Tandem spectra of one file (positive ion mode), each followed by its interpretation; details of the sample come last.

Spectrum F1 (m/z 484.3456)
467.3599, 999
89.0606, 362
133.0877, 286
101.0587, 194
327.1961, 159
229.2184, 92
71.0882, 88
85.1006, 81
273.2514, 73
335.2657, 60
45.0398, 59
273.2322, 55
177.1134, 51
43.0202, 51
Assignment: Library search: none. No confident formula. Fragments with one fitting formula: 89.0606 C4H9O2+, 85.1006 C6H13+. Commonly read as 89.0606 (polyethylene glycol unit), though other structures fit. Observed at 821 s.

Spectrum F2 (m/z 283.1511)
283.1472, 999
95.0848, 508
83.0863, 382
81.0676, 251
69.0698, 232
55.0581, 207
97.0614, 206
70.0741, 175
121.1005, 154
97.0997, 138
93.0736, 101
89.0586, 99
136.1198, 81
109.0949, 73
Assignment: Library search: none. No confident formula. Fragments with one fitting formula: 97.0997 C7H13+, 89.0586 C4H9O2+, 83.0863 C6H11+, 69.0698 C5H9+. Commonly read as 89.0586 (polyethylene glycol unit), though other structures fit. Observed at 838 s.

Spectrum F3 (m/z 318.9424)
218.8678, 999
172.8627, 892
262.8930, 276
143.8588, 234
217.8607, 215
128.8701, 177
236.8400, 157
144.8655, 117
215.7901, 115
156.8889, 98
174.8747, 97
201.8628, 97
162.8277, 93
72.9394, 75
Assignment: Likely inorganic or metal-containing ion. Confidence 0.80. Observed at 857 s.

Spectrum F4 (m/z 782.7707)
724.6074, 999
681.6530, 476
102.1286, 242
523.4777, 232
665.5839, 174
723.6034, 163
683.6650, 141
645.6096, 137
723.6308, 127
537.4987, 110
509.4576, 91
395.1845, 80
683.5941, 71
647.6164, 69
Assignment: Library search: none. No confident formula. Fragments with one fitting formula: 102.1286 C6H16N+. Observed at 834 s.

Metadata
Source given for the study: unidentified soil organisms
Instrument: TripleTOF 5600
Material: soil
Method: positive mode, TripleTOF 5600
Dataset: Nitrogen deposition soil samples
